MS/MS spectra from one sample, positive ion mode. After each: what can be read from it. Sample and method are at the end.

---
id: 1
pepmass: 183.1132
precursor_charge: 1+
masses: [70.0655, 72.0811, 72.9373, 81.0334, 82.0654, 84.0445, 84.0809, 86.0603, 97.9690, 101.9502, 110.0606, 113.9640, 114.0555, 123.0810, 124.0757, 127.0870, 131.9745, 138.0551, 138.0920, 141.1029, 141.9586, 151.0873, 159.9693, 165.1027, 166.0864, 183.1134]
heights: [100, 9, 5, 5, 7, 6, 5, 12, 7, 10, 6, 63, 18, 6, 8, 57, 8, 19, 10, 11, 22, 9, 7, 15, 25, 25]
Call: The ion is C9H15N2O2+. This scan alone may not settle the call. Estimated probability 0.96. Observed at 1.1 min.
Peak assignments: 70.0655: C4H8N+; 72.0811: C4H10N+; 81.0334: C5H5O+; 82.0654: C5H8N+; 84.0445: C4H6NO+ (C5H9NO lost); 84.0809: C5H10N+ (C4H5NO2 lost); 86.0603: C4H8NO+ (C5H7NO lost); 110.0606: C6H8NO+ (C3H7NO lost); 114.0555: C5H8NO2+ (C4H7N lost); 123.0810: C8H11O+ (CH4N2O lost); 124.0757: C7H10NO+ (C2H5NO lost); 127.0870: C6H11N2O+ (C3H4O lost); 138.0551: C7H8NO2+ (C2H7N lost); 138.0920: C8H12NO+ (CH3NO lost); 141.1029: C7H13N2O+ (C2H2O lost); 151.0873: C8H11N2O+ (CH4O lost); 165.1027: C9H13N2O+ (H2O lost); 166.0864: C9H12NO2+ (NH3 lost); 183.1134: C9H15N2O2+ (precursor)

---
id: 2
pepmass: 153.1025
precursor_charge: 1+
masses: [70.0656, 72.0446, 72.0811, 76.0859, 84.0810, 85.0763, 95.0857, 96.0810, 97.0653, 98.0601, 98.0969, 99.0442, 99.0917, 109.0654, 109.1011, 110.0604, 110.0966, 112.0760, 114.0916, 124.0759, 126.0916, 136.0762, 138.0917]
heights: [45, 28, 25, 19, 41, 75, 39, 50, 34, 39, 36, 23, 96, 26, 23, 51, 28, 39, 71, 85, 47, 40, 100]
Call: The ion is C8H13N2O+. Estimated probability 0.96. Observed at 1.2 min.
Peak assignments: 70.0656: C4H8N+ (C4H5NO lost); 72.0446: C3H6NO+ (C5H7N lost); 72.0811: C4H10N+ (C4H3NO lost); 84.0810: C5H10N+ (C3H3NO lost); 85.0763: C4H9N2+ (C4H4O lost); 95.0857: C7H11+ (CH2N2O lost); 96.0810: C6H10N+ (C2H3NO lost); 97.0653: C6H9O+ (C2H4N2 lost); 98.0601: C5H8NO+ (C3H5N lost); 98.0969: C6H12N+ (C2HNO lost); 99.0917: C5H11N2+ (C3H2O lost); 109.0654: C7H9O+ (CH4N2 lost); 110.0604: C6H8NO+ (C2H5N lost); 110.0966: C7H12N+ (HNCO lost); 112.0760: C6H10NO+ (C2H3N lost); 114.0916: C6H12NO+ (C2HN lost); 124.0759: C7H10NO+ (CH3N lost); 126.0916: C7H12NO+ (HCN lost); 136.0762: C8H10NO+ (NH3 lost)

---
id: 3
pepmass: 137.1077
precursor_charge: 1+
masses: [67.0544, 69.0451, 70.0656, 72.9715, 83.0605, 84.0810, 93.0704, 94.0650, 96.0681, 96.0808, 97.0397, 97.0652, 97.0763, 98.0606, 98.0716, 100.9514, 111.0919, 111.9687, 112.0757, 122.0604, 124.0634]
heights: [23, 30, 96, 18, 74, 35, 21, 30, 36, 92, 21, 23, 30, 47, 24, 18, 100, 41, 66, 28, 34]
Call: Tentative composition C8H13N2+. Estimated probability 0.77. Observed at 1.2 min.
Peak assignments: 67.0544: C5H7+ (C3H6N2 lost); 69.0451: C3H5N2+ (C5H8 lost); 70.0656: C4H8N+ (C4H5N lost); 83.0605: C4H7N2+ (C4H6 lost); 84.0810: C5H10N+ (C3H3N lost); 93.0704: C7H9+ (CH4N2 lost); 94.0650: C6H8N+ (C2H5N lost); 96.0808: C6H10N+ (C2H3N lost); 97.0763: C5H9N2+ (C3H4 lost); 111.0919: C6H11N2+ (C2H2 lost)

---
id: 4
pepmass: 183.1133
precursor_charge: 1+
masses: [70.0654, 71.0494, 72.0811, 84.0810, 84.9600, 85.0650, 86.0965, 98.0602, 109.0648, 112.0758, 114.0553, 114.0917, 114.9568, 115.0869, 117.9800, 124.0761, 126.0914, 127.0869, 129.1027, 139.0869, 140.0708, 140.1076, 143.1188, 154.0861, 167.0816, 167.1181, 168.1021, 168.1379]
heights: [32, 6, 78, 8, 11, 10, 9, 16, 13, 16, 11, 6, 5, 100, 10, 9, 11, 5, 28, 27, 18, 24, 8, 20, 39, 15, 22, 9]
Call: Tentative composition C9H15N2O2+. This scan alone may not settle the call. Estimated probability 0.65. Observed at 1.2 min.
Peak assignments: 70.0654: C4H8N+; 71.0494: C4H7O+; 72.0811: C4H10N+; 84.0810: C5H10N+ (C4H5NO2 lost); 85.0650: C5H9O+ (C4H6N2O lost); 86.0965: C5H12N+ (C4H3NO2 lost); 98.0602: C5H8NO+ (C4H7NO lost); 109.0648: C7H9O+ (C2H6N2O lost); 112.0758: C6H10NO+ (C3H5NO lost); 114.0553: C5H8NO2+ (C4H7N lost); 114.0917: C6H12NO+ (C3H3NO lost); 115.0869: C5H11N2O+ (C4H4O lost); 124.0761: C7H10NO+ (C2H5NO lost); 126.0914: C7H12NO+ (C2H3NO lost); 127.0869: C6H11N2O+ (C3H4O lost); 129.1027: C6H13N2O+ (C3H2O lost); 139.0869: C7H11N2O+ (C2H4O lost); 140.0708: C7H10NO2+ (C2H5N lost); 140.1076: C8H14NO+ (HNCO lost); 154.0861: C8H12NO2+ (CH3N lost); 167.0816: C8H11N2O2+ (CH4 lost)

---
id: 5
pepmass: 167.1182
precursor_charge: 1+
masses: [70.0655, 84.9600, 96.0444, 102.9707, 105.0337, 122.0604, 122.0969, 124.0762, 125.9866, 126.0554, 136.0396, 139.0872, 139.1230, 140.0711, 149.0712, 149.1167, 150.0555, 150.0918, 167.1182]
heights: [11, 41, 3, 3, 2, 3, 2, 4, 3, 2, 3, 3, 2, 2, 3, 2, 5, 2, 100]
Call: Tentative composition C9H15N2O+. Observed at 1.2 min.

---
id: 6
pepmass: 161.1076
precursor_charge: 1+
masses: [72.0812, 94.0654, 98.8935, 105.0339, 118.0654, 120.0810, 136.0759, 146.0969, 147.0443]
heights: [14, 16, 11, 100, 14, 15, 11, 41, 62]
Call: Tentative composition C10H13N2+. Some main peaks are unassigned, so the spectrum may be mixed. Observed at 1.2 min.

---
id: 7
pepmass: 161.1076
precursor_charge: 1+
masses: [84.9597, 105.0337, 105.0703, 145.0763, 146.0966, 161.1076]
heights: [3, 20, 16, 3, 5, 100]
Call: C10H13N2+; most likely C10H12N2 as [M+H]+. No structure assigned. Observed at 1.2 min.

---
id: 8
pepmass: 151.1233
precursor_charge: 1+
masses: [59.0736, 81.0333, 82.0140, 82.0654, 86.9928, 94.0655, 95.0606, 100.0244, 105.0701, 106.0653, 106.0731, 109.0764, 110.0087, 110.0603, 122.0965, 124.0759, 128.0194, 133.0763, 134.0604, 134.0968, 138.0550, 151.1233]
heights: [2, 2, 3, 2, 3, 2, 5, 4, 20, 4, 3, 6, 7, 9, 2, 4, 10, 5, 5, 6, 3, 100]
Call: Tentative composition C9H15N2+. Observed at 1.2 min.

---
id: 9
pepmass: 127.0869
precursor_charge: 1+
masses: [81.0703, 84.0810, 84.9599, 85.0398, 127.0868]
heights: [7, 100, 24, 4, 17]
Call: C6H11N2O+; most likely C6H10N2O as [M+H]+. No structure assigned. Estimated probability 0.82. Observed at 1.2 min.
Peak assignments: 84.0810: C5H10N+ (HNCO lost); 85.0398: C3H5N2O+ (C3H6 lost); 127.0868: C6H11N2O+ (precursor)

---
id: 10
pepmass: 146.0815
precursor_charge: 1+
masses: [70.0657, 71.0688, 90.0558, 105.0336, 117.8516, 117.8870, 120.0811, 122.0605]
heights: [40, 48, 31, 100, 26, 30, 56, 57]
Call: The ion is C6H12NO3+. This scan alone may not settle the call. Some main peaks are unassigned, so the spectrum may be mixed. Observed at 1.2 min.

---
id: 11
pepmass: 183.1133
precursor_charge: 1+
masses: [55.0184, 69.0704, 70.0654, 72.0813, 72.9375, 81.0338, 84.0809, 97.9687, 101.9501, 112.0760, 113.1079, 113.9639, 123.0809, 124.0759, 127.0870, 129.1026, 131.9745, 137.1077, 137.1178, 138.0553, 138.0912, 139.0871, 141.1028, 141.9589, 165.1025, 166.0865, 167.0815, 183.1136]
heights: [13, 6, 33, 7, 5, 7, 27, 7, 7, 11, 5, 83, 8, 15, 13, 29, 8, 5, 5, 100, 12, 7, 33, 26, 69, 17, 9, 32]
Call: The ion is C9H15N2O2+. This scan alone may not settle the call. Estimated probability 0.96. Observed at 1.2 min.
Peak assignments: 55.0184: C3H3O+; 69.0704: C5H9+; 70.0654: C4H8N+; 72.0813: C4H10N+; 81.0338: C5H5O+; 84.0809: C5H10N+ (C4H5NO2 lost); 112.0760: C6H10NO+ (C3H5NO lost); 113.1079: C6H13N2+ (C3H2O2 lost); 123.0809: C8H11O+ (CH4N2O lost); 124.0759: C7H10NO+ (C2H5NO lost); 127.0870: C6H11N2O+ (C3H4O lost); 129.1026: C6H13N2O+ (C3H2O lost); 137.1077: C8H13N2+ (CH2O2 lost); 138.0553: C7H8NO2+ (C2H7N lost); 138.0912: C8H12NO+ (CH3NO lost); 139.0871: C7H11N2O+ (C2H4O lost); 141.1028: C7H13N2O+ (C2H2O lost); 165.1025: C9H13N2O+ (H2O lost); 166.0865: C9H12NO2+ (NH3 lost); 167.0815: C8H11N2O2+ (CH4 lost); 183.1136: C9H15N2O2+ (precursor)

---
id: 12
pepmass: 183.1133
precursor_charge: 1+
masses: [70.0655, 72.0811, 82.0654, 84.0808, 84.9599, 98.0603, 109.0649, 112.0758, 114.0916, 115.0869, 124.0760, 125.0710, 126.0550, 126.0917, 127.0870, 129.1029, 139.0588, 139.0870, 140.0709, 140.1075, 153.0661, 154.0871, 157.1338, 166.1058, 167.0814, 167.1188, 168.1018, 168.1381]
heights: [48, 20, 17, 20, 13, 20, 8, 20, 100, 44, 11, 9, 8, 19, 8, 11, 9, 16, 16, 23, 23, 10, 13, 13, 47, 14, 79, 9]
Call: Tentative composition C9H15N2O2+. Estimated probability 0.65. Observed at 1.2 min.
Peak assignments: 70.0655: C4H8N+; 72.0811: C4H10N+; 82.0654: C5H8N+; 84.0808: C5H10N+ (C4H5NO2 lost); 98.0603: C5H8NO+ (C4H7NO lost); 109.0649: C7H9O+ (C2H6N2O lost); 112.0758: C6H10NO+ (C3H5NO lost); 114.0916: C6H12NO+ (C3H3NO lost); 115.0869: C5H11N2O+ (C4H4O lost); 124.0760: C7H10NO+ (C2H5NO lost); 125.0710: C6H9N2O+ (C3H6O lost); 126.0550: C6H8NO2+ (C3H7N lost); 126.0917: C7H12NO+ (C2H3NO lost); 127.0870: C6H11N2O+ (C3H4O lost); 129.1029: C6H13N2O+ (C3H2O lost); 139.0870: C7H11N2O+ (C2H4O lost); 140.0709: C7H10NO2+ (C2H5N lost); 140.1075: C8H14NO+ (HNCO lost); 153.0661: C7H9N2O2+ (C2H6 lost); 154.0871: C8H12NO2+ (CH3N lost); 167.0814: C8H11N2O2+ (CH4 lost)

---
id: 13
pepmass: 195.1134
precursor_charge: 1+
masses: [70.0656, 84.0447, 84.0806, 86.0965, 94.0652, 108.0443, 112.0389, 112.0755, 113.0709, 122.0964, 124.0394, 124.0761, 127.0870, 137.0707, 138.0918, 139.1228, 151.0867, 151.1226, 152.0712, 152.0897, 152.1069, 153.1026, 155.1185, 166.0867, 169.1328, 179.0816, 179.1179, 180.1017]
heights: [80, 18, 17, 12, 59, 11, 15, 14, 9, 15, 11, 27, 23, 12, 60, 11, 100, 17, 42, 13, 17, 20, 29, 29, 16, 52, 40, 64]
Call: C10H15N2O2+; most likely C10H14N2O2 as [M+H]+. No structure assigned. This scan alone may not settle the call. Estimated probability 0.78. Observed at 1.2 min.
Candidates for C10H14N2O2 [M+H]+, with the chance of each: Laccarin, CC(O)=C1C(O)=NC2C1=NCCC2C 8%; O=C1C2CCCN2C(=O)C2CCCN12 7%; not listed 85%
Peak assignments: 70.0656: C4H8N+; 84.0447: C4H6NO+; 84.0806: C5H10N+; 86.0965: C5H12N+; 94.0652: C6H8N+; 108.0443: C6H6NO+ (C4H9NO lost); 112.0389: C5H6NO2+ (C5H9N lost); 112.0755: C6H10NO+ (C4H5NO lost); 113.0709: C5H9N2O+ (C5H6O lost); 122.0964: C8H12N+ (C2H3NO2 lost); 124.0394: C6H6NO2+ (C4H9N lost); 124.0761: C7H10NO+ (C3H5NO lost); 127.0870: C6H11N2O+ (C4H4O lost); 137.0707: C7H9N2O+ (C3H6O lost); 138.0918: C8H12NO+ (C2H3NO lost); 139.1228: C8H15N2+ (C2O2 lost); 151.0867: C8H11N2O+ (C2H4O lost); 151.1226: C9H15N2+ (CO2 lost); 152.0712: C8H10NO2+ (C2H5N lost); 152.1069: C9H14NO+ (HNCO lost); 153.1026: C8H13N2O+ (C2H2O lost); 166.0867: C9H12NO2+ (CH3N lost); 179.0816: C9H11N2O2+ (CH4 lost)

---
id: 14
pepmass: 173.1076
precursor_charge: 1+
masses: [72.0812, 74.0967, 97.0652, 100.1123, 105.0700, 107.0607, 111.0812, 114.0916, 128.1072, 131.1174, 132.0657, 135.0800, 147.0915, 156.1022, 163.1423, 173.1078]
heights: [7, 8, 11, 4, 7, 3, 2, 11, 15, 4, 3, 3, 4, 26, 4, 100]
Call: By mass alone: 147.0915 C9H11N2+, 107.0607 C6H7N2+, 105.0700 C8H9+. Observed at 1.2 min.

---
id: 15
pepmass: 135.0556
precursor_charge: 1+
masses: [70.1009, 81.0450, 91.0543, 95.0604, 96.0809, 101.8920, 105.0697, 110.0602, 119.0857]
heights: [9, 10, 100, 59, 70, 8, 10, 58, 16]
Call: The ion is C7H7N2O+. This scan alone may not settle the call. Observed at 1.2 min.

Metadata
Organism or sample type: Homo sapiens
Mass spectrometer: Q Exactive
Study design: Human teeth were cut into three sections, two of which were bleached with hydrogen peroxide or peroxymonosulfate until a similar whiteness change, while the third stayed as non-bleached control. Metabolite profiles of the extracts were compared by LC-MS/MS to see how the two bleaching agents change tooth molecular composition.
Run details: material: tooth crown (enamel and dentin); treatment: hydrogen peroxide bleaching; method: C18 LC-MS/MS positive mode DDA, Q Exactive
Data set: phase 3 300 human teeth samples
Tags: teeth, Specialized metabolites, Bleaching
